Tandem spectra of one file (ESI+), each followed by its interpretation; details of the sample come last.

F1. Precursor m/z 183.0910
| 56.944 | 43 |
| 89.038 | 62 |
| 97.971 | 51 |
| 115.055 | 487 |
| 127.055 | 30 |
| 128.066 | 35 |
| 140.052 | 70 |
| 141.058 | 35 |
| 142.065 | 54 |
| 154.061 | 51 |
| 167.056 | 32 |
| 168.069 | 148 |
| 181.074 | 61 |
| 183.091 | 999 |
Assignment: Ranked ion formulas (unconfirmed): C12H11N2+ (score 0.90, explains 44%). If right, neutral C12H10N2, [M+H]+. If C12H11N2+: peaks explained: 115.055 C9H7+, 89.038 C7H5+. Eluted at 6.7 min.

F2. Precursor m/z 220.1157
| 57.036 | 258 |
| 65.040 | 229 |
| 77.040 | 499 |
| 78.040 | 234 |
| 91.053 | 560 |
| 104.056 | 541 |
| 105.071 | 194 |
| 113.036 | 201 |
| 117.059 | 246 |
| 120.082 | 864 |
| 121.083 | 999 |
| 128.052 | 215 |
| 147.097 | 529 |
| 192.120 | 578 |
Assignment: Composition C12H15N2O2+; not identified further. The selected precursor is its M+1 isotope peak. Eluted at 6.7 min.

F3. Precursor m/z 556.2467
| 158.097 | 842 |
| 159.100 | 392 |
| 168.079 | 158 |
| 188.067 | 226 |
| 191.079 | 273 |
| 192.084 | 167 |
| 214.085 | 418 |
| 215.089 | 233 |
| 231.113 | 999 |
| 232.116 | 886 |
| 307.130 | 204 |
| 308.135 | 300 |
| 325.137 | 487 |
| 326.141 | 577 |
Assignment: By mass alone: 158.097 C11H12N+. Eluted at 6.8 min.

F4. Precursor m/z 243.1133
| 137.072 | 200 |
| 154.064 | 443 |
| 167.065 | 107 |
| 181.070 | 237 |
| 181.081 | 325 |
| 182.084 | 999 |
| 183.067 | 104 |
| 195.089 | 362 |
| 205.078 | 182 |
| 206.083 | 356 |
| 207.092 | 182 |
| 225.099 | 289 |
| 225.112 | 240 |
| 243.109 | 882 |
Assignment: Neutral losses: 2 H2O to 207.092. Eluted at 6.6 min.

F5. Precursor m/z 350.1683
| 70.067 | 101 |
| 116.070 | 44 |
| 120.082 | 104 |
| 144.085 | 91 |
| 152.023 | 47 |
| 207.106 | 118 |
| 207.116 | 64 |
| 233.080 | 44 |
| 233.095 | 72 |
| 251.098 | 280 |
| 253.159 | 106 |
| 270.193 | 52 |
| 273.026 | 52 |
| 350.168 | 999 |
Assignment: Composition C15H25N3NaO5+; not identified further. Another ion of the same compound would help confirm this. Eluted at 6.7 min.

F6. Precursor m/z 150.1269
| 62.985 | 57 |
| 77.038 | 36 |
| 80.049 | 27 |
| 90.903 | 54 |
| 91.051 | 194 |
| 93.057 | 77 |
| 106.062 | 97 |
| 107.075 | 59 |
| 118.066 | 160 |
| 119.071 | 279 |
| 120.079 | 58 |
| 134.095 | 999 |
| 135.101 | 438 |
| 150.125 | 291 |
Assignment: Best ion formula, uncertain: C10H16N+. This spectrum alone may not be enough to confirm it. Eluted at 6.7 min.

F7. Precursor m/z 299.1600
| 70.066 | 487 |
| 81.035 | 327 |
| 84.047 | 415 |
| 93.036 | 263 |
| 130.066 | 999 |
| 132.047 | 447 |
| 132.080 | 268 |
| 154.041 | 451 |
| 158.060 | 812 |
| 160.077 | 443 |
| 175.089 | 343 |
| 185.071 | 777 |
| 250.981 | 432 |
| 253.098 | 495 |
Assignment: Best ion formula, uncertain: C14H23N2O5+. This scan alone may not settle the call. Eluted at 6.6 min.

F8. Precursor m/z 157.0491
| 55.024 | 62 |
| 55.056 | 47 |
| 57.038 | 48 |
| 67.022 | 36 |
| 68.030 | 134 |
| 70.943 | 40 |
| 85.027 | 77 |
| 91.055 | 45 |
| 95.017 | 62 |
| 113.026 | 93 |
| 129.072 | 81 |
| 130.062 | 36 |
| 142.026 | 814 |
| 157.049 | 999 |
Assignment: By mass alone: 91.055 C7H7+. Ranked ion formulas (unconfirmed): C7H9O4+ (score 0.12, explains 26%). Eluted at 6.7 min.

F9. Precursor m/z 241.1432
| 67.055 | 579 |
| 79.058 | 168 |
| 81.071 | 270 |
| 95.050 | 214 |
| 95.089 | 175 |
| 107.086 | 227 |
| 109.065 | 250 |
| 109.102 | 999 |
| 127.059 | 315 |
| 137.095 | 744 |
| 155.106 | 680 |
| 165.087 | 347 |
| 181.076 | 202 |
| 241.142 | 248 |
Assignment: Neutral losses: C5H8O4 to 109.102. Best ion formula, uncertain: C13H21O4+. This spectrum alone may not be enough to confirm it. Eluted at 6.6 min.

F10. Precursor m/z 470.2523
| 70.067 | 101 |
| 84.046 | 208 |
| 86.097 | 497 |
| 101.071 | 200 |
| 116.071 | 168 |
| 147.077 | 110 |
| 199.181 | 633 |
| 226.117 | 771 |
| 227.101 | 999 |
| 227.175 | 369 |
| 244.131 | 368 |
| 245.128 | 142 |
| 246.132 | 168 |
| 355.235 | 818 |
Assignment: By mass alone: 116.071 C5H10NO2+, 101.071 C4H9N2O+, 86.097 C5H12N+. Eluted at 6.7 min.

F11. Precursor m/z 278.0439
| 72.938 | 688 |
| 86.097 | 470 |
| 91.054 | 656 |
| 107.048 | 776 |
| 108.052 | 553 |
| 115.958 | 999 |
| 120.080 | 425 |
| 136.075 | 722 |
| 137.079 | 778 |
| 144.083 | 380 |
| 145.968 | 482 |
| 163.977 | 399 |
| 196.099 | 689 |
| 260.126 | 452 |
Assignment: By mass alone: 91.054 C7H7+, 86.097 C5H12N+. Eluted at 6.7 min.

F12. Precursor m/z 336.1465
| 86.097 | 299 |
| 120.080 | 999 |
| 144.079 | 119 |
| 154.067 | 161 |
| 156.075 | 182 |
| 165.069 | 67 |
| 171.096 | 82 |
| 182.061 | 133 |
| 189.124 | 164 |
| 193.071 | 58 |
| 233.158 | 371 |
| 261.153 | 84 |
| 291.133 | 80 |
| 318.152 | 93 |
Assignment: By mass alone: 86.097 C5H12N+. Eluted at 6.6 min.

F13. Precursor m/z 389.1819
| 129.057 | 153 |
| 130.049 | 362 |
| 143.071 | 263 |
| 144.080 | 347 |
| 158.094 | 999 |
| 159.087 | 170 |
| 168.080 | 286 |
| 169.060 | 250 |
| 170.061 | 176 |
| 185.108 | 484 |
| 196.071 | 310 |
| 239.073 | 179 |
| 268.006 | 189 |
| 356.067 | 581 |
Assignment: By mass alone: 144.080 C10H10N+, 143.071 C7H11O3+. Eluted at 6.5 min.

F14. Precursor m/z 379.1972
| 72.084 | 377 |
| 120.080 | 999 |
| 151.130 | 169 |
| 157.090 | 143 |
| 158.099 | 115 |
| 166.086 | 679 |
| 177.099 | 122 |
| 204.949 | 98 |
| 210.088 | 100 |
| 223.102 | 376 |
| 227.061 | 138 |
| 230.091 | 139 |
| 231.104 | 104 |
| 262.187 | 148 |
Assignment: Main product ions: 210.088 C9H12N3O3+, 177.099 C5H13N4O3+, 166.086 C9H12NO2+, 120.080 C8H10N+. C18H27N4O5+; most likely C18H26N4O5 as [M+H]+. No structure assigned. Estimated probability 0.74. Eluted at 6.7 min.
Structure candidates for C18H26N4O5 [M+H]+, most likely first: CC(C)C(N)C(=O)NCC(=O)NCC(=O)NC(Cc1ccccc1)C(=O)O (in silico): 0.11 | not listed: 0.89

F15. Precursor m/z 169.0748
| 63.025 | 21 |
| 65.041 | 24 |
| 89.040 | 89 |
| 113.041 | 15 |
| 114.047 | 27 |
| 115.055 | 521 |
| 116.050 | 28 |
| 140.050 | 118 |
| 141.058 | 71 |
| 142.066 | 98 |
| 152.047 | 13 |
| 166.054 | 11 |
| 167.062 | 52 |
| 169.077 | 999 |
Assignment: Neutral losses: HCN to 142.066. Assigned ions: 140.050 C10H6N+, 115.055 C9H7+. [M+H]+ of C11H8N2; probably 5-Carboline, c1ccc2c(c1)[nH]c1ccncc12 or a near isomer. Likely class: Indoles and derivatives. Estimated probability 0.74. Eluted at 6.7 min.
Structure candidates for C11H8N2 [M+H]+, most likely first: Norharman, c1ccc2c(c1)[nH]c1cnccc12: 0.30 | 5-Carboline, c1ccc2c(c1)[nH]c1ccncc12: 0.05 | not listed: 0.65

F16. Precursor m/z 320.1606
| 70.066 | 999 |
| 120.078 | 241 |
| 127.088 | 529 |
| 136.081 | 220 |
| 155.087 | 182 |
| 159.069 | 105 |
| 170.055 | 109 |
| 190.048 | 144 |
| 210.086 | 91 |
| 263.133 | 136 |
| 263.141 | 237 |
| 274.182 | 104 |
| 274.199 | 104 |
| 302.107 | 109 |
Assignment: By mass alone: 155.087 C12H11+, 70.066 C4H8N+. Eluted at 6.6 min.

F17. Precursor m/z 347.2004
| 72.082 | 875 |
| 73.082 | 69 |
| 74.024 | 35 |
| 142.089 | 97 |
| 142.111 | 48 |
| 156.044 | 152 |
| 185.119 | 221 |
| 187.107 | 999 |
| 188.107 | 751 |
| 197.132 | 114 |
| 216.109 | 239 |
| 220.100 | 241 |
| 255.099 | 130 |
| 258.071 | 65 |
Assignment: C15H28N3O6+; most likely C15H27N3O6 as [M+H]+. No structure assigned. The selected precursor is its M+1 isotope peak. Estimated probability 0.85. Eluted at 6.6 min.

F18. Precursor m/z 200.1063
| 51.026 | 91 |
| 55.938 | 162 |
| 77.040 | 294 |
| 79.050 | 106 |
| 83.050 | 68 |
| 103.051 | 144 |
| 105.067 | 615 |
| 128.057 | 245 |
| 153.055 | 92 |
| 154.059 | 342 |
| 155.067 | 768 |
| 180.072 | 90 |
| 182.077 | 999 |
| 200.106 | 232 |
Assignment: Composition C13H14NO+; not identified further. This scan alone may not settle the call. Some main peaks are unassigned, so the spectrum may be mixed. Eluted at 6.6 min.

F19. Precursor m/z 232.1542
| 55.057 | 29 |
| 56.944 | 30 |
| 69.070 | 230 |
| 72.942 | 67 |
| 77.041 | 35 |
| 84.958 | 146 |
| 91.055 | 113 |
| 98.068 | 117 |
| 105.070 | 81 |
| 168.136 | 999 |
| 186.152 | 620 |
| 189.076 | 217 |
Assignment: Best ion formula, uncertain: C11H22NO4+. This spectrum alone may not be enough to confirm it. Eluted at 6.6 min.

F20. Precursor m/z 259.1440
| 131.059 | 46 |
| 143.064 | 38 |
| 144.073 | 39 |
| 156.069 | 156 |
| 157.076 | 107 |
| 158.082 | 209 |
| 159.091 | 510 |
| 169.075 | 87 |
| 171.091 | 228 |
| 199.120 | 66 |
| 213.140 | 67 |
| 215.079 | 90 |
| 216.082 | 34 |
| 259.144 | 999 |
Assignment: Neutral losses: CH2O2 to 213.140. Composition C15H19N2O2+; not identified further. Another ion of the same compound would help confirm this. Eluted at 6.6 min.

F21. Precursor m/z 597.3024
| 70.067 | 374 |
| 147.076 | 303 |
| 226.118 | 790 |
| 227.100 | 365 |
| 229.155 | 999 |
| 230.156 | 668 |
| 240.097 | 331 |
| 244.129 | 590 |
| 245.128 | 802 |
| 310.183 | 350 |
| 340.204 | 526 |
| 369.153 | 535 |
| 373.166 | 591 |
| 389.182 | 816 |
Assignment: C26H42N7O9+; most likely C26H41N7O9 as [M+H]+. No structure assigned. The selected precursor is its M+1 isotope peak. Estimated probability 0.70. Eluted at 6.6 min.

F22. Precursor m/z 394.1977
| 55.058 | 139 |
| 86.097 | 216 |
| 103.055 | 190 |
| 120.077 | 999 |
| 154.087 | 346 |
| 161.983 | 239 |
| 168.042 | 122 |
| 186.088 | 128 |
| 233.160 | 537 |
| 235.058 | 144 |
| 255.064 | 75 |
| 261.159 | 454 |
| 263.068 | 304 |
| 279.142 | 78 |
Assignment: Fragments: 263.068 C12H11N2O5+, 261.159 C15H21N2O2+, 154.087 C8H12NO2+, 120.077 C3H10N3O2+, 103.055 C8H7+, 86.097 C5H12N+. Best ion formula, uncertain: C19H28N3O6+. Estimated probability 0.55. Eluted at 6.7 min.
Structure candidates for C19H27N3O6 [M+H]+, most likely first: Leu-Phe-Asp, CC(C)CC(N)C(=O)NC(Cc1ccccc1)C(=O)NC(CC(=O)O)C(=O)O: 0.19 | Phe-Leu-Asp, CC(C)CC(NC(=O)C(N)Cc1ccccc1)C(=O)NC(CC(=O)O)C(=O)O: 0.11 | Phe-Ile-Asp, CCC(C)C(NC(=O)C(N)Cc1ccccc1)C(=O)NC(CC(=O)O)C(=O)O: 0.07 | Asp-Leu-Phe, CC(C)CC(NC(=O)C(N)CC(=O)O)C(=O)NC(Cc1ccccc1)C(=O)O: 0.05 | not listed: 0.58

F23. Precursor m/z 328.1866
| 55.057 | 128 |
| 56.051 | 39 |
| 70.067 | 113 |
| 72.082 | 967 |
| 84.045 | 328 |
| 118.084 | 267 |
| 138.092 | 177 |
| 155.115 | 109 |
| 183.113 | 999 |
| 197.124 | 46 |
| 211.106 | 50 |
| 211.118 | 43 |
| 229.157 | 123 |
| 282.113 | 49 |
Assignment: Best ion formula, uncertain: C15H26N3O5+. Another ion of the same compound would help confirm this. Estimated probability 0.90. Eluted at 6.7 min.

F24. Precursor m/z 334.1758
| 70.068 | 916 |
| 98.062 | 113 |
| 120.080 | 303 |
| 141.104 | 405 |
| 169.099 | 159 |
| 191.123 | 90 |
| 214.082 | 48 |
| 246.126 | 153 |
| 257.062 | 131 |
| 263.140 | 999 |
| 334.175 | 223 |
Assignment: Composition C17H24N3O4+; not identified further. This scan alone may not settle the call. Eluted at 6.7 min.

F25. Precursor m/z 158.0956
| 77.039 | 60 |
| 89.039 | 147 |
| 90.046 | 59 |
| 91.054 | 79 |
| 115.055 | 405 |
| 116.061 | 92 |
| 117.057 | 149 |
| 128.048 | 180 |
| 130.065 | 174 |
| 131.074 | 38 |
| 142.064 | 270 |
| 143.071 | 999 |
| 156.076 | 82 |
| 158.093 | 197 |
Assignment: Neutral losses: C2H4 to 130.065. Composition C11H12N+; not identified further. Possibly formed in the source. Eluted at 6.7 min.

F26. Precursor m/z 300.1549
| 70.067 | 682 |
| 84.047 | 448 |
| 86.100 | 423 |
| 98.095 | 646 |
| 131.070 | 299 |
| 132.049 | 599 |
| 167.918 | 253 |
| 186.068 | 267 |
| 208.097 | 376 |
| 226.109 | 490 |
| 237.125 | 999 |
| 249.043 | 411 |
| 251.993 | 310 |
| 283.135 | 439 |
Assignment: Best ion formula, uncertain: C13H22N3O5+. This spectrum alone may not be enough to confirm it. Eluted at 6.6 min.

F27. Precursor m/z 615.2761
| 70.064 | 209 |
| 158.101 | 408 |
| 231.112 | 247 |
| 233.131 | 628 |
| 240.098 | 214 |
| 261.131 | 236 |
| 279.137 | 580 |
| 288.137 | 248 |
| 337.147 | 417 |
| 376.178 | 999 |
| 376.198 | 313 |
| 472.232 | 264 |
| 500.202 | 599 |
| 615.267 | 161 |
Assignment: C29H39N6O9+; most likely C29H38N6O9 as [M+H]+. No structure assigned. This scan alone may not settle the call. Estimated probability 0.90. Eluted at 6.7 min.

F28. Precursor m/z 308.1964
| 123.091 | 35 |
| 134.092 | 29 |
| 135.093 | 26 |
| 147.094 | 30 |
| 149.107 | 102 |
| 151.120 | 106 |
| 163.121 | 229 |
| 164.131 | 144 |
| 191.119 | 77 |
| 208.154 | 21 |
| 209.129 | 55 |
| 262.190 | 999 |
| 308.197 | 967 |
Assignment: Peaks explained: 209.129 C11H17N2O2+, 191.119 C11H15N2O+, 149.107 C9H13N2+. Composition C16H26N3O3+; not identified further. Eluted at 6.7 min.

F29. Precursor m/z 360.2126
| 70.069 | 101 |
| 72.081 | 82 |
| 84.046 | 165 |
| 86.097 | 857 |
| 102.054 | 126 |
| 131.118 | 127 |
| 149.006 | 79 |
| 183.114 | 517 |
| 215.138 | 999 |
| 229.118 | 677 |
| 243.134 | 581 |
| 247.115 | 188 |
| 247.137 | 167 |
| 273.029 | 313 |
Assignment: Fragments: 243.134 C11H19N2O4+, 229.118 C10H17N2O4+, 86.097 C5H12N+. Composition C16H30N3O6+; not identified further. Estimated probability 1.00. Eluted at 6.7 min.

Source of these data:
Source given for the study: vinegar
Mass spectrometer: Agilent 5977B,  TripleTOF5600
Material: commercial vinegar
Dataset: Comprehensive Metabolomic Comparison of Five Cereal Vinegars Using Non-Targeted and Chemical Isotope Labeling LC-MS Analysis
Keywords: GC-MS, LC-MS
Accession: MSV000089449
